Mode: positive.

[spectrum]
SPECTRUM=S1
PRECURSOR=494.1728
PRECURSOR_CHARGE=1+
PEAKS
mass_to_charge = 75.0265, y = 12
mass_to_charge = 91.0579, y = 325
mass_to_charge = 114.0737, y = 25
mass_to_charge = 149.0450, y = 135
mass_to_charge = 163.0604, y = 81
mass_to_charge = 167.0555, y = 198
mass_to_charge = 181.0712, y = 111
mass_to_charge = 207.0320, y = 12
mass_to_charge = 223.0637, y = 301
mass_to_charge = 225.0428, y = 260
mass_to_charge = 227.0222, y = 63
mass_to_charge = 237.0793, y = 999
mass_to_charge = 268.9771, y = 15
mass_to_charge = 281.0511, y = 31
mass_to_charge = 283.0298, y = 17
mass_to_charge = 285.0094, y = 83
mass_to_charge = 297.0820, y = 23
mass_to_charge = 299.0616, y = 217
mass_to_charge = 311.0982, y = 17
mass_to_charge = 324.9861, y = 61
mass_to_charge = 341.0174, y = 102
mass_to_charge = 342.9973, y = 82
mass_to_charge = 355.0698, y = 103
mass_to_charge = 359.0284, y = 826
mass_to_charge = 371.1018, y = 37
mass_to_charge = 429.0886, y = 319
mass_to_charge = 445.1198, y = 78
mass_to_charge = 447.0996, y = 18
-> Likely siloxane background ion. Confidence 0.95. Retention 13.1 min.

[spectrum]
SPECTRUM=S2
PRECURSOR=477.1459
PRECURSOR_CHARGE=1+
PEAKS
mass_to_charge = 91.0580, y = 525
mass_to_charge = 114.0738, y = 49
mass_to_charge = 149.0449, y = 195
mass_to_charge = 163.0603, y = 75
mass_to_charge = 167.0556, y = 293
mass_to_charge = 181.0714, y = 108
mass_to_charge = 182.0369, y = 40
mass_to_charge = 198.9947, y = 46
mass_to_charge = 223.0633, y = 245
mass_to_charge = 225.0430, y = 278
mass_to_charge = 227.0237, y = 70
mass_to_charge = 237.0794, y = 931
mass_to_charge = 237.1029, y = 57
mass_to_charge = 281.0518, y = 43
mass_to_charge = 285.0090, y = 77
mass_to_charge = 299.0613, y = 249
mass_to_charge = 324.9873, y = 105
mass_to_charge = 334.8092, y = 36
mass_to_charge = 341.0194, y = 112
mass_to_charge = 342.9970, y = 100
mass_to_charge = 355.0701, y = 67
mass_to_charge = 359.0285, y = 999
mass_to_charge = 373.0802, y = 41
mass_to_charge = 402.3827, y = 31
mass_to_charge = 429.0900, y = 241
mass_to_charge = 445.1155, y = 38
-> Likely siloxane background ion. Confidence 0.95. Retention 13.1 min.

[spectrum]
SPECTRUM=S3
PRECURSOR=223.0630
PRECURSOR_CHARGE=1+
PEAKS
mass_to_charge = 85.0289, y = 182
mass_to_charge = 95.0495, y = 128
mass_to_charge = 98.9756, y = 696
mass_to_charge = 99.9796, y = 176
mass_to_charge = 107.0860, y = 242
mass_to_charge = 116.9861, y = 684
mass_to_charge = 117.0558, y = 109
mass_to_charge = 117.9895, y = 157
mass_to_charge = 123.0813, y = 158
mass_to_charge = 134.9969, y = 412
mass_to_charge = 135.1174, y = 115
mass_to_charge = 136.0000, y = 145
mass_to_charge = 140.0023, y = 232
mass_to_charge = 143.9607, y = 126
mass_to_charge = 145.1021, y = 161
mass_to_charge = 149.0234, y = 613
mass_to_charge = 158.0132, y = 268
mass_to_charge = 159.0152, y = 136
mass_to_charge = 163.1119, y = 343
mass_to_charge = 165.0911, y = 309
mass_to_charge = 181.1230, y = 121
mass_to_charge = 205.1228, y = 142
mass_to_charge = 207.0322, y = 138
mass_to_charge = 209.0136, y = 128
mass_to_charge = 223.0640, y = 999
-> By mass alone: 107.0860 C8H11+, 95.0495 C6H7O+, 85.0289 C4H5O2+. Formula: undetermined. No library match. Retention 13.1 min.

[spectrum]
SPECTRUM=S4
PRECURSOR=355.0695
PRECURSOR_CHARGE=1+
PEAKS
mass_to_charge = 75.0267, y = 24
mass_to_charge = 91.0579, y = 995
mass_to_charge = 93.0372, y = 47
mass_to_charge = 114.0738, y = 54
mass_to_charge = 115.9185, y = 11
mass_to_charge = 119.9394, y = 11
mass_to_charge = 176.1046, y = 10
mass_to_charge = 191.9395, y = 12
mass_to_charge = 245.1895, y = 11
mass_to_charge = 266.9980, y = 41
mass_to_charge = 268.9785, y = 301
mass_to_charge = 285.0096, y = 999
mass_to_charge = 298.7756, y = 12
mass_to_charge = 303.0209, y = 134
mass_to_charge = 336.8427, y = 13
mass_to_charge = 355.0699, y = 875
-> Likely siloxane background ion. Confidence 0.95. Retention 13.1 min.

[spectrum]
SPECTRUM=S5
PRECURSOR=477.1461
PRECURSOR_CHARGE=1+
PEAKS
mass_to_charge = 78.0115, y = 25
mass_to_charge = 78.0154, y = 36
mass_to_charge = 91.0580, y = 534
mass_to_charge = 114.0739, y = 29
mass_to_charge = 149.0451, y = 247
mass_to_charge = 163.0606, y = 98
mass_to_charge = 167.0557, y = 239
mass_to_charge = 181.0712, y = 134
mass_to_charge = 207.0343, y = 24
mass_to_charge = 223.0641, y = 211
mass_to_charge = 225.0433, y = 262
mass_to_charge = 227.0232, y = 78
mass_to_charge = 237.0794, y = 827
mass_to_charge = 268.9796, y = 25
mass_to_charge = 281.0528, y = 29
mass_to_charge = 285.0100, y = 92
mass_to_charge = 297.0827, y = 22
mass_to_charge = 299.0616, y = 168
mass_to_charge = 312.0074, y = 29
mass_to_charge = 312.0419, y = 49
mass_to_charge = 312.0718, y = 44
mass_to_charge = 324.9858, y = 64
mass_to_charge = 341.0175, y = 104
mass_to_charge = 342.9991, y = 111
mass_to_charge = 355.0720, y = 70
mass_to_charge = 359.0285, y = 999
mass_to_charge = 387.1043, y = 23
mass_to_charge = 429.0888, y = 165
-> Likely siloxane background ion. Confidence 0.95. Retention 13.2 min.

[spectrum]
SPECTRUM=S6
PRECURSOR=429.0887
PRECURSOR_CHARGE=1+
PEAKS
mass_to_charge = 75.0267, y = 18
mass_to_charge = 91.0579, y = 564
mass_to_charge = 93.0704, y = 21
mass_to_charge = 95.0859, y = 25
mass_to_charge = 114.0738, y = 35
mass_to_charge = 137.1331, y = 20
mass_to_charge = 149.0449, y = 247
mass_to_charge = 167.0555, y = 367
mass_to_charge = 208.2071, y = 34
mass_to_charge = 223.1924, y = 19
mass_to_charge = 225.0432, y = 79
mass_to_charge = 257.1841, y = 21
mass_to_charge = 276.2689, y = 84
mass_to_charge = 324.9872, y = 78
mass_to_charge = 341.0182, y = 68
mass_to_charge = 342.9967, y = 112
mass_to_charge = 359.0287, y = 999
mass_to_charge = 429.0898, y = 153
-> Likely siloxane background ion. Confidence 0.95. Retention 13.2 min.

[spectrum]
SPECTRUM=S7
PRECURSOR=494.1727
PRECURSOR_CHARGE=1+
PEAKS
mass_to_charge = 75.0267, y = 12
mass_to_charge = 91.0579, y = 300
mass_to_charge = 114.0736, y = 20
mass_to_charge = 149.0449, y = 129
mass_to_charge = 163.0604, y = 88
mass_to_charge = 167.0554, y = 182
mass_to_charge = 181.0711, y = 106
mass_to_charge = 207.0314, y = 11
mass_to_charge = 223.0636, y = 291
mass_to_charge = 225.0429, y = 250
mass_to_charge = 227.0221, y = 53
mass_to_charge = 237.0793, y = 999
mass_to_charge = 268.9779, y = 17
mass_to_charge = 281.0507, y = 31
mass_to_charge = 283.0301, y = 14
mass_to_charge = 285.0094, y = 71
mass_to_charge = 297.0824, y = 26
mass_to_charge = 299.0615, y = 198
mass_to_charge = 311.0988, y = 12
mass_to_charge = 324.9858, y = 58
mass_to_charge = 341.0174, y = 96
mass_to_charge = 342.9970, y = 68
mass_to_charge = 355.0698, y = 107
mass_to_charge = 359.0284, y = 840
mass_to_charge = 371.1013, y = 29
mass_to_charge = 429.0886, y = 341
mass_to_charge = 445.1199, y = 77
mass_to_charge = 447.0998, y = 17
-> Likely siloxane background ion. Confidence 0.95. Retention 13.3 min.

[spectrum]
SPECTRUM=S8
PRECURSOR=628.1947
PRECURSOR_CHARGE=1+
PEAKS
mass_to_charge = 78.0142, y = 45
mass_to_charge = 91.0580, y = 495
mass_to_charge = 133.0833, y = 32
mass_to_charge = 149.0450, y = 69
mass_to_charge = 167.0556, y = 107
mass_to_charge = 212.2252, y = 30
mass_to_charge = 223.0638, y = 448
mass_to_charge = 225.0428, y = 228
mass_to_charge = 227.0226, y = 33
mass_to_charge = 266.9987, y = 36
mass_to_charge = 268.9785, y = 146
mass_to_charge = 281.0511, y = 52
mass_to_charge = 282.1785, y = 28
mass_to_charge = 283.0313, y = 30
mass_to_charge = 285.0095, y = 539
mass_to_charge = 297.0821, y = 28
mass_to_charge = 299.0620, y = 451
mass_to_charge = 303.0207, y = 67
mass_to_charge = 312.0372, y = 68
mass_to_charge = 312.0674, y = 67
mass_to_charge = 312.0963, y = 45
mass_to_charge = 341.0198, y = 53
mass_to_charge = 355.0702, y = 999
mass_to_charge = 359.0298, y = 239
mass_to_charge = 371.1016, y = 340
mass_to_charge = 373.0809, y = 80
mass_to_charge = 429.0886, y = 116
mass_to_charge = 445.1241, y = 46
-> Likely siloxane background ion. Confidence 0.95. Retention 13.3 min.

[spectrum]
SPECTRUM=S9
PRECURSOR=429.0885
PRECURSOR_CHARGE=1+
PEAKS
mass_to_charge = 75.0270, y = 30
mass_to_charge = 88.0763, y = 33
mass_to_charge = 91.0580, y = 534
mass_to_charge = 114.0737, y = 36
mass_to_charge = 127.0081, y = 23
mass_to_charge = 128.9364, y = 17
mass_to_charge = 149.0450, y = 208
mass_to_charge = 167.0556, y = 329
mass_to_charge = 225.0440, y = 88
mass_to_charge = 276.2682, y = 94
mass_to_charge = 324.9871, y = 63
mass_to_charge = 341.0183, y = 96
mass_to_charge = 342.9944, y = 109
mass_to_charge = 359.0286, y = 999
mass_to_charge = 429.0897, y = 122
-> Likely siloxane background ion. Confidence 0.95. Retention 13.3 min.

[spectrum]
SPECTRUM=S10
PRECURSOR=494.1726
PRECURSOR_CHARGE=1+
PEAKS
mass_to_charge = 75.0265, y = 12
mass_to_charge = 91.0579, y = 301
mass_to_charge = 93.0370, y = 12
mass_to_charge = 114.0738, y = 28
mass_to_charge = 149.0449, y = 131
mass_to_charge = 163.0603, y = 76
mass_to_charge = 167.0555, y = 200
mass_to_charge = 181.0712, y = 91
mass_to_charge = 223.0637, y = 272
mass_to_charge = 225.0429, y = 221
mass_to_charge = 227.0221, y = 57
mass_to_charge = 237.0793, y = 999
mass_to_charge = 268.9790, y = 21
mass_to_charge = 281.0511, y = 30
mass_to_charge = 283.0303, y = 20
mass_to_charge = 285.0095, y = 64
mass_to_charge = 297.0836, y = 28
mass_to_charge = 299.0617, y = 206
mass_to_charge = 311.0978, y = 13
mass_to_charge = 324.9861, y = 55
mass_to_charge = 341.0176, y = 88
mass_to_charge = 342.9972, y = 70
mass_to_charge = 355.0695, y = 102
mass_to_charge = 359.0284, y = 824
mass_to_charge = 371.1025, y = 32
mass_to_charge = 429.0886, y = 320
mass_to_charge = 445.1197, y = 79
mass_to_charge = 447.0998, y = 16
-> Likely siloxane background ion. Confidence 0.95. Retention 13.4 min.

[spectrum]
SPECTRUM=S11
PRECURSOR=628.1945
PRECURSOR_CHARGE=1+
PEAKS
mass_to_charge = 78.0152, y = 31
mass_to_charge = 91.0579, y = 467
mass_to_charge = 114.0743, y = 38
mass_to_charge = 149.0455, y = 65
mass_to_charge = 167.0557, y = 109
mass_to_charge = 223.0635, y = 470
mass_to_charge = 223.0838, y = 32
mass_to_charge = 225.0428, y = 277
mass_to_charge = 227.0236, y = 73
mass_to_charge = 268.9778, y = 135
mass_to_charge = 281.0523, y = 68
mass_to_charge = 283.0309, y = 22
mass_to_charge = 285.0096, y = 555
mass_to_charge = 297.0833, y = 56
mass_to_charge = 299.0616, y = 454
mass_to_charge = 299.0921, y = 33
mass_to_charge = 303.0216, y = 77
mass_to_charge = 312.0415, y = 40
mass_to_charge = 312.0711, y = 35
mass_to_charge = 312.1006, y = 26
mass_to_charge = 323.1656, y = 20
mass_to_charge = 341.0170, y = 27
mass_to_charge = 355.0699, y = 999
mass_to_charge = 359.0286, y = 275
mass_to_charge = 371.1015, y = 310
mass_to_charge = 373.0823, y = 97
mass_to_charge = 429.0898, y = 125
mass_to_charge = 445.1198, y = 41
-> Likely siloxane background ion. Confidence 0.95. Retention 13.4 min.

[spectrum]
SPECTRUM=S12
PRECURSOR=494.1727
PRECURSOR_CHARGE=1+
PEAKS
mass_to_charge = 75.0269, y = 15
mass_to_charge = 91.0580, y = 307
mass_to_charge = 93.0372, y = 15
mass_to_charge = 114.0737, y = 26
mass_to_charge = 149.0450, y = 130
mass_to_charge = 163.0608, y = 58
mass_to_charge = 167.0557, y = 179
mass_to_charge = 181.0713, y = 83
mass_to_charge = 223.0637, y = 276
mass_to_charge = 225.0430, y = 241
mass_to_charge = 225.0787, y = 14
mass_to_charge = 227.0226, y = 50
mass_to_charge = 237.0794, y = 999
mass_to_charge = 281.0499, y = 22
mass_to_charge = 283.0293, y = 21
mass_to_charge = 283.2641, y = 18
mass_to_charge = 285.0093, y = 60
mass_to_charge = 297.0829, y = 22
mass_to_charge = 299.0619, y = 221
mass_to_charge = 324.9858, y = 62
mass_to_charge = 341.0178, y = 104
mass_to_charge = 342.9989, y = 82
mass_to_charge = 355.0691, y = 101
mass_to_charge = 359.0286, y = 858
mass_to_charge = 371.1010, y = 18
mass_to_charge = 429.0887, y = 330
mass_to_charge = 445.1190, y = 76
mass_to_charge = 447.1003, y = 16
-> Likely siloxane background ion. Confidence 0.95. Retention 13.4 min.

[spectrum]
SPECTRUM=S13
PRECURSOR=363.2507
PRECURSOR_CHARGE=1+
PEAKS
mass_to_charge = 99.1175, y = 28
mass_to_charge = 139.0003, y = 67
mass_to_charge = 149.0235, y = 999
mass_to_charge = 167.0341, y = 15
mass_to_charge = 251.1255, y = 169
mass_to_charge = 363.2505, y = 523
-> Ion formula C20H36NaO4+; adduct and structure open. Retention 13.5 min.

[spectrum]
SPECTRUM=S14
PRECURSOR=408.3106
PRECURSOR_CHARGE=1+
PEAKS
mass_to_charge = 78.0123, y = 63
mass_to_charge = 78.0158, y = 50
mass_to_charge = 106.0149, y = 49
mass_to_charge = 136.9727, y = 237
mass_to_charge = 149.0234, y = 999, annotation = C8H5O3+
mass_to_charge = 182.9775, y = 113
mass_to_charge = 208.8440, y = 41
mass_to_charge = 312.0452, y = 81
mass_to_charge = 312.0745, y = 93
mass_to_charge = 362.2430, y = 42
-> Ion C24H42NO4+, likely [M+NH4]+ of C24H38O4; structure open. Class: Benzene and substituted derivatives. Confidence 0.70. Retention 13.5 min.

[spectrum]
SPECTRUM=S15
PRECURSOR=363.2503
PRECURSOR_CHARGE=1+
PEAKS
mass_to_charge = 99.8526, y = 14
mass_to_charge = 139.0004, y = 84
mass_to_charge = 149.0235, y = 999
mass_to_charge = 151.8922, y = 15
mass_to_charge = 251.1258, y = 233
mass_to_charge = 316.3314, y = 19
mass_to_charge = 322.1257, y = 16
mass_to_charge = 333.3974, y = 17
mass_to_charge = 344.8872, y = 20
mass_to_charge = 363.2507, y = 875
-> Ion formula C20H36NaO4+; adduct and structure open. Retention 13.6 min.

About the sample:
Source given for the study: environmental samples
Acquired on: Q Exactive
Preparation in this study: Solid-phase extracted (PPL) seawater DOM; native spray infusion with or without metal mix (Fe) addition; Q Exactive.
Study design: Surface seawater dissolved organic matter extracts from the California Current Ecosystem were analysed by native electrospray mass spectrometry. Extracts were measured with and without addition of a metal mix to study metal-binding functional metabolomics.
Material: surface seawater DOM (PPL extract)
Method: native electrospray, Q Exactive
Treatment: no metal added
Setting: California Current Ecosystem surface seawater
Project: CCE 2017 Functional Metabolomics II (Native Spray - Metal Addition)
